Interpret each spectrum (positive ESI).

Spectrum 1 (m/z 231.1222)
83.0861 <100> <C6H11+>
175.0965 <90> <C8H15O4+ (loss of C3H4O)>
111.0808 <59> <C7H11O+>
231.1220 <57> <C11H19O5+ (precursor)>
214.1437 <51>
157.0860 <33> <C8H13O3+ (loss of C3H6O2)>
213.1115 <28> <C11H17O4+ (loss of H2O)>
196.1332 <27>
184.1696 <20>
129.0912 <13> <C7H13O2+>
176.0998 <11>
95.0861 <11> <C7H11+>
139.0753 <11> <C8H11O2+ (loss of C3H8O3)>
173.0961 <10>
93.0703 <9> <C7H9+>
86.0970 <9>
84.0894 <7>
159.0913 <7>
185.1729 <6>
121.0650 <5> <C8H9O+>
79.0548 <5> <C6H7+>
81.0705 <5> <C6H9+>
215.1272 <5>
179.1064 <5>
197.1168 <5>
107.0859 <5> <C8H11+>
112.0839 <5>
215.1466 <5>
Assignment: The ion is C11H19O5+. This scan alone may not settle the call. Observed at 130 s.
Structure candidates for C11H18O5 [M+H]+, most likely first: 8-(oxiran-2-ylmethoxy)-8-oxooctanoic acid, O=C(O)CCCCCCC(=O)OCC1CO1, p=0.22; O=C1CCCCCCC(=O)OC(CO)CO1 (in silico), p=0.03; none of these, p=0.75

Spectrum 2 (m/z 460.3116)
89.0603 <100> <C4H9O2+>
133.0860 <90> <C6H13O3+>
415.2536 <43> <C18H39O10+ (loss of C2H7N)>
177.1121 <32> <C8H17O4+>
460.3118 <16> <C20H46NO10+ (precursor)>
416.2573 <11>
265.1425 <8>
134.0893 <8>
221.1385 <6> <C10H21O5+>
87.0446 <6> <C4H7O2+>
90.0636 <5>
371.2268 <4>
Assignment: [M+NH4]+ of C20H42O10; best candidate, uncertain: PEG-10EO, CCOCCOCCOCCOCCOCCOCCOCCOCCOCCO. Class: Organooxygen compounds. Observed at 129 s.
Structure candidates for C20H42O10 [M+NH4]+, most likely first: PEG-10EO, CCOCCOCCOCCOCCOCCOCCOCCOCCOCCO, p=0.55; none of these, p=0.45

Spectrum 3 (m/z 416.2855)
89.0602 <100> <C4H9O2+>
133.0860 <89> <C6H13O3+>
371.2274 <60> <C16H35O9+ (loss of C2H7N)>
177.1121 <32> <C8H17O4+>
416.2851 <14> <C18H42NO9+ (precursor)>
372.2309 <14>
134.0894 <7>
283.1747 <7> <C12H27O7+>
221.1383 <6> <C10H21O5+>
327.2008 <5> <C14H31O8+ (loss of C4H11NO)>
90.0635 <5>
Assignment: Likely formula C18H38O9 ([M+NH4]+, ion C18H42NO9+). Class: Organooxygen compounds. Observed at 121 s.
Structure candidates for C18H38O9 [M+NH4]+, most likely first: 3,6,9,12,15,18,21,24-octaoxahexacosan-1-ol, CCOCCOCCOCCOCCOCCOCCOCCOCCO, p=0.41; none of these, p=0.59

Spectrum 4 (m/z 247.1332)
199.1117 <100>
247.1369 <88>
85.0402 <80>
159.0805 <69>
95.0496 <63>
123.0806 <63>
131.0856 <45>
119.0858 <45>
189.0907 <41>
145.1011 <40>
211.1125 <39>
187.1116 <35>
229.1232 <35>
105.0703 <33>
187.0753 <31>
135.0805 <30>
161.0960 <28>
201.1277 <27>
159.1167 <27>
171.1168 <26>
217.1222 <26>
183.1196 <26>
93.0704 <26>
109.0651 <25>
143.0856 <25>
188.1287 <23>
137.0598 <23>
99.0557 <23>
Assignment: Mass differences fit H2O to 229.1232, 2 H2O to 211.1125, CH2O2 to 201.1277, C2H4O2 to 187.1116. By mass alone: 171.1168 C13H15+, 161.0960 C11H13O+, 159.1167 C12H15+, 145.1011 C11H13+, 143.0856 C11H11+, 135.0805 C9H11O+, 131.0856 C10H11+, 123.0806 C8H11O+, 119.0858 C9H11+, 109.0651 C7H9O+, 105.0703 C8H9+, 99.0557 C4H7N2O+, 95.0496 C6H7O+, 93.0704 C7H9+, 85.0402 C3H5N2O+. Observed at 127 s.

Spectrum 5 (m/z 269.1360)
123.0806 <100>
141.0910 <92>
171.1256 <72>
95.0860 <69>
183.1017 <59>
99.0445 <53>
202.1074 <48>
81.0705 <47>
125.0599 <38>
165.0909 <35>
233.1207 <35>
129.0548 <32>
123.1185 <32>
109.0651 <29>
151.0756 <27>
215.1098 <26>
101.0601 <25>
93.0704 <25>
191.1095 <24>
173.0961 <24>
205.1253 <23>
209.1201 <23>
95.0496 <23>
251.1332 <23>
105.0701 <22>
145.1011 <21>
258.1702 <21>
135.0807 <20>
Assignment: By mass alone: 145.1011 C11H13+, 141.0910 C8H13O2+, 129.0548 C6H9O3+, 105.0701 C8H9+, 101.0601 C5H9O2+, 99.0445 C5H7O2+, 95.0860 C7H11+, 93.0704 C7H9+, 81.0705 C6H9+. Observed at 120 s.

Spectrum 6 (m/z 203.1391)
123.0807 <100> <C8H11O+ (loss of CH8N2O2)>
187.0965 <87>
141.0910 <36> <C8H13O2+ (loss of CH6N2O)>
203.1391 <35> <C9H19N2O3+ (precursor)>
169.0860 <33>
151.0754 <28>
95.0860 <21> <C7H11+>
81.0705 <20> <C6H9+>
142.1226 <19> <C8H16NO+ (loss of CH3NO2)>
106.0503 <13> <C3H8NO3+ (loss of C6H11N)>
105.0702 <12> <C8H9+ (loss of CH10N2O3)>
114.1280 <11> <C7H16N+ (loss of C2H3NO3)>
79.0548 <10> <C6H7+>
99.0808 <9> <C6H11O+>
87.0558 <7> <C3H7N2O+>
89.0350 <7> <C2H5N2O2+>
125.0963 <6> <C8H13O+ (loss of CH6N2O2)>
183.0781 <6>
107.0860 <6> <C8H11+ (loss of CH8N2O3)>
124.0840 <5>
85.0402 <5> <C3H5N2O+>
111.0444 <5> <C6H7O2+ (loss of C3H12N2O)>
86.0970 <5> <C5H12N+>
101.0603 <5> <C5H9O2+>
188.0993 <4>
145.1013 <4>
83.0498 <4> <C5H7O+>
Assignment: The ion is C9H19N2O3+. This scan alone may not settle the call. Observed at 124 s.

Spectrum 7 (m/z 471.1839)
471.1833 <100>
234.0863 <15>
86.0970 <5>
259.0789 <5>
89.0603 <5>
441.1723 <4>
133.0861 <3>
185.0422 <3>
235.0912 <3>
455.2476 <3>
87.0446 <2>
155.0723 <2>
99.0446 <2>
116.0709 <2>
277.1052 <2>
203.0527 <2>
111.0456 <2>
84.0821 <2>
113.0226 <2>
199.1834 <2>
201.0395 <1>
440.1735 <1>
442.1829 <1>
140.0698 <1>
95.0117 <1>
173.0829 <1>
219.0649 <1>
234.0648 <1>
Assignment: By mass alone: 133.0861 C6H13O3+, 116.0709 C5H10NO2+, 99.0446 C5H7O2+, 89.0603 C4H9O2+, 87.0446 C4H7O2+, 86.0970 C5H12N+. Commonly read as 133.0861 (polyethylene glycol unit), 89.0603 (polyethylene glycol unit), 86.0970 (leucine or isoleucine immonium), though other structures fit. Observed at 125 s.

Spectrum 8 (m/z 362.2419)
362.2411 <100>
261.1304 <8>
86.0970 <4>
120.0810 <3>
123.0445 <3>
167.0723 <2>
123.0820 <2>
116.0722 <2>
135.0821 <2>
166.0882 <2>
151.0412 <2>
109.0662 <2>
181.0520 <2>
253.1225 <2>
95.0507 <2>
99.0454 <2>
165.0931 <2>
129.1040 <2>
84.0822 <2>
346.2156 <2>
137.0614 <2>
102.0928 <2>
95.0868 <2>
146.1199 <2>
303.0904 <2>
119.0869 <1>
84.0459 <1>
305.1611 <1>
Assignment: Ion formula probably C18H33N3NaO3+. Another ion of the same compound would help confirm this. Observed at 125 s.

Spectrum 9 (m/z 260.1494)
146.0448 <100> <C5H8NO4+>
100.0397 <49> <C4H6NO2+>
114.0917 <48> <C6H12NO+>
214.1438 <20> <C11H20NO3+ (loss of CH2O2)>
118.0501 <16> <C4H8NO3+>
95.0860 <12> <C7H11+>
123.0807 <10> <C8H11O+>
116.0709 <9> <C5H10NO2+>
111.0820 <8>
101.0613 <7>
97.0653 <7> <C6H9O+>
81.0705 <6> <C6H9+>
99.0809 <6> <C6H11O+>
147.0486 <6>
245.1380 <6>
209.1205 <6>
223.1366 <5>
227.1275 <5>
95.0508 <5>
167.1093 <5>
179.1091 <5>
99.0456 <5>
205.1222 <4>
159.1035 <4>
141.0908 <4> <C8H13O2+>
139.0756 <4> <C8H11O2+>
163.1117 <4> <C11H15O+ (loss of CH7NO4)>
242.1431 <4>
Assignment: Likely formula C12H21NO5 ([M+H]+, ion C12H22NO5+). Class: Carboxylic acids and derivatives. Observed at 121 s.

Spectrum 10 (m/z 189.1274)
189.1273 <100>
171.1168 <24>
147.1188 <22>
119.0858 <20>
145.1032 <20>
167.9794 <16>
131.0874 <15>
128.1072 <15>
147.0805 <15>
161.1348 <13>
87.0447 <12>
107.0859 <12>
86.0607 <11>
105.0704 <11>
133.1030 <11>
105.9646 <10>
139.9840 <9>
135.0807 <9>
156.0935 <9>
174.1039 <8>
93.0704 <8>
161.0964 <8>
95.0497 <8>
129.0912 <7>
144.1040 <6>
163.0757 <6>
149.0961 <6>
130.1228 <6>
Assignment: The ion is C13H17O+. Observed at 121 s.

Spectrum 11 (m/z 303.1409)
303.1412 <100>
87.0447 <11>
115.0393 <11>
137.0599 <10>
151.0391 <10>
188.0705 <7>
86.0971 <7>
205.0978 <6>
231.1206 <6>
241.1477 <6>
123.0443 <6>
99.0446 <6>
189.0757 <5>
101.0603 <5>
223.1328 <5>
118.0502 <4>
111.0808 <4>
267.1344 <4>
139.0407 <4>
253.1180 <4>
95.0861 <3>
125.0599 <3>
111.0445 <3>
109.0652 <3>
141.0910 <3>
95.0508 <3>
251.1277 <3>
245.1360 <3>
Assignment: By mass alone: 141.0910 C8H13O2+, 125.0599 C7H9O2+, 123.0443 C7H7O2+, 111.0808 C7H11O+, 111.0445 C6H7O2+, 109.0652 C7H9O+, 101.0603 C5H9O2+, 99.0446 C5H7O2+, 95.0861 C7H11+, 87.0447 C4H7O2+, 86.0971 C5H12N+. Commonly read as 86.0971 (leucine or isoleucine immonium), though other structures fit. Observed at 125 s.

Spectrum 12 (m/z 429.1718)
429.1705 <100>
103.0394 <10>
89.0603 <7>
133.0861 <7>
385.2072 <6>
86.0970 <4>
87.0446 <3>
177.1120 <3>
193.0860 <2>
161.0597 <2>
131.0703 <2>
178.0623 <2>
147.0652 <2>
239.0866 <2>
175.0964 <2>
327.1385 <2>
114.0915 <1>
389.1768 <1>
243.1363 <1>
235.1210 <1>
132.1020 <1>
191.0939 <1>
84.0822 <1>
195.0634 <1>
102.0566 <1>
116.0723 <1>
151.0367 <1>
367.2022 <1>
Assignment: By mass alone: 133.0861 C6H13O3+, 132.1020 C6H14NO2+, 131.0703 C6H11O3+, 114.0915 C6H12NO+, 103.0394 C4H7O3+, 89.0603 C4H9O2+, 87.0446 C4H7O2+, 86.0970 C5H12N+. Commonly read as 133.0861 (polyethylene glycol unit), 89.0603 (polyethylene glycol unit), 86.0970 (leucine or isoleucine immonium), though other structures fit. Ranked ion formulas (unconfirmed): C15H29N2O12+ (82% of fragment height). Observed at 124 s.

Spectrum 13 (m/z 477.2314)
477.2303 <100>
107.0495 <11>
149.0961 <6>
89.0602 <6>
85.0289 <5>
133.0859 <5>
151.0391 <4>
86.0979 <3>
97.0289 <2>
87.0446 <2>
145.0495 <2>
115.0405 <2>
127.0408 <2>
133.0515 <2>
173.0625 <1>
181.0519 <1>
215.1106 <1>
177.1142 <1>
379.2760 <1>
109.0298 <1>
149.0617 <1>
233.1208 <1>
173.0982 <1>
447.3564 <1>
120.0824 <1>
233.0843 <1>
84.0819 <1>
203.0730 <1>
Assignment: By mass alone: 149.0961 C10H13O+, 133.0859 C6H13O3+, 133.0515 C6H5N4+, 107.0495 C7H7O+, 97.0289 C5H5O2+, 89.0602 C4H9O2+, 87.0446 C4H7O2+, 85.0289 C4H5O2+. Commonly read as 133.0859 (polyethylene glycol unit), 89.0602 (polyethylene glycol unit), though other structures fit. Observed at 127 s.

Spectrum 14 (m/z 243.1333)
86.0970 <100> <C5H12N+>
132.1020 <70> <C6H14NO2+>
95.0496 <66> <C6H7O+>
84.0450 <63> <C4H6NO+>
197.1286 <61> <C10H17N2O2+ (loss of CH2O2)>
207.1379 <43>
123.0806 <41> <C8H11O+>
149.0961 <37> <C10H13O+ (loss of CH6N2O3)>
153.0910 <36> <C9H13O2+ (loss of C2H6N2O2)>
99.0445 <28> <C5H7O2+>
109.0651 <25> <C7H9O+>
125.0962 <24> <C8H13O+>
107.0859 <20> <C8H11+>
167.1067 <18> <C10H15O2+ (loss of CH4N2O2)>
225.1478 <15>
95.0860 <15> <C7H11+>
243.1326 <14> <C11H19N2O4+ (precursor)>
81.0705 <13> <C6H9+>
121.1014 <11> <C9H13+>
141.0909 <11> <C8H13O2+>
143.1066 <11> <C8H15O2+>
151.0753 <11> <C9H11O2+ (loss of C2H8N2O2)>
101.0601 <11> <C5H9O2+>
109.1015 <10> <C8H13+>
129.0658 <10> <C5H9N2O2+>
119.0858 <10> <C9H11+>
111.0807 <10> <C7H11O+>
105.0703 <9> <C8H9+>
Assignment: Ion formula probably C11H19N2O4+. This scan alone may not settle the call. Observed at 124 s.

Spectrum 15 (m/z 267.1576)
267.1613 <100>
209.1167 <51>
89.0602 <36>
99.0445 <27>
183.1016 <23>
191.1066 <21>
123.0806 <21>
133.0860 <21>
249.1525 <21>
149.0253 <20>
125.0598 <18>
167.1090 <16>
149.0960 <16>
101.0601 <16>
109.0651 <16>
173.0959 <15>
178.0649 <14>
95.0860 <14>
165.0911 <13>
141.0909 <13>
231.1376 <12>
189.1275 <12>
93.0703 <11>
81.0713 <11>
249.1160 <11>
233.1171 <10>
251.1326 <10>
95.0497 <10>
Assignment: Mass differences fit 2 H2O to 231.1376. By mass alone: 149.0960 C10H13O+, 141.0909 C8H13O2+, 133.0860 C6H13O3+, 125.0598 C7H9O2+, 123.0806 C8H11O+, 109.0651 C7H9O+, 101.0601 C5H9O2+, 99.0445 C5H7O2+, 95.0860 C7H11+, 93.0703 C7H9+, 89.0602 C4H9O2+. Commonly read as 133.0860 (polyethylene glycol unit), 89.0602 (polyethylene glycol unit), though other structures fit. Observed at 122 s.

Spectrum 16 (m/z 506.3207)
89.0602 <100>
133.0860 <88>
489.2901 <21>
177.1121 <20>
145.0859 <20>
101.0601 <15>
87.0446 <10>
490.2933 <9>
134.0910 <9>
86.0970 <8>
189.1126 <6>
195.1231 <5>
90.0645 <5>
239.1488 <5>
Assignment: By mass alone: 145.0859 C7H13O3+, 133.0860 C6H13O3+, 101.0601 C5H9O2+, 89.0602 C4H9O2+, 87.0446 C4H7O2+, 86.0970 C5H12N+. Commonly read as 133.0860 (polyethylene glycol unit), 89.0602 (polyethylene glycol unit), though other structures fit. Observed at 129 s.

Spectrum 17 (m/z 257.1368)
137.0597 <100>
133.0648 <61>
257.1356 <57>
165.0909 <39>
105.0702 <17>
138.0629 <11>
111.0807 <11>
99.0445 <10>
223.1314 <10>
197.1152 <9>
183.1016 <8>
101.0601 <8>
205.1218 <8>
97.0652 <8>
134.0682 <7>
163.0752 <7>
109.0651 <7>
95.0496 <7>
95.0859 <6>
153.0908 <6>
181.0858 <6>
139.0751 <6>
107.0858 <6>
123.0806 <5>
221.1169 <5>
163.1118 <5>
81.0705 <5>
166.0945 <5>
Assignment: By mass alone: 123.0806 C8H11O+, 111.0807 C7H11O+, 109.0651 C7H9O+, 107.0858 C8H11+, 105.0702 C8H9+, 101.0601 C5H9O2+, 95.0859 C7H11+. Observed at 122 s.

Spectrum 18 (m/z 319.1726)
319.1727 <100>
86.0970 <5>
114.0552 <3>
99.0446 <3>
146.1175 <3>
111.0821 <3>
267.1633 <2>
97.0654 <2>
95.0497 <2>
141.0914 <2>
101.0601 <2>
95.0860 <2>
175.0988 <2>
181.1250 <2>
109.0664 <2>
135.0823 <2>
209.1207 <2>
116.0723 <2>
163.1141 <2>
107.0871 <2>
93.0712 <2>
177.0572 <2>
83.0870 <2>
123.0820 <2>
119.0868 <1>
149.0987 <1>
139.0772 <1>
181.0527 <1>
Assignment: By mass alone: 146.1175 C7H16NO2+, 141.0914 C8H13O2+, 114.0552 C5H8NO2+, 101.0601 C5H9O2+, 99.0446 C5H7O2+, 97.0654 C6H9O+, 95.0860 C7H11+, 95.0497 C6H7O+, 86.0970 C5H12N+. Commonly read as 86.0970 (leucine or isoleucine immonium), though other structures fit. Observed at 123 s.

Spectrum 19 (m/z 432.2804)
89.0602 <100> <C4H9O2+ from *CCOCCO>
133.0860 <71> <C6H13O3+ from *CCOCCOCCO>
177.1121 <22> <C8H17O4+ from *CCOCCOCCOCCO>
415.2537 <21> <C18H39O10+ (loss of NH3)>
134.0893 <6>
416.2571 <6>
87.0446 <5> <C4H7O2+>
90.0635 <5>
221.1383 <4> <C10H21O5+ from *CCOCCOCCOCCOCCO>
Assignment: Likely Nonaethylene glycol, OCCOCCOCCOCCOCCOCCOCCOCCOCCO (C18H38O10, [M+NH4]+). Class: Organooxygen compounds. Observed at 129 s.
Structure candidates for C18H38O10 [M+NH4]+, most likely first: Nonaethylene glycol, OCCOCCOCCOCCOCCOCCOCCOCCOCCO, p=0.88; none of these, p=0.12

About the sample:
Listed for the study as a whole: Homo sapiens, environmental samples
MS platform: Orbitrap (Q-Exactive)
Preparation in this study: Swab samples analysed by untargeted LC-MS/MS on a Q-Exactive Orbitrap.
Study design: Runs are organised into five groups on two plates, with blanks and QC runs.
Sample: material: swab
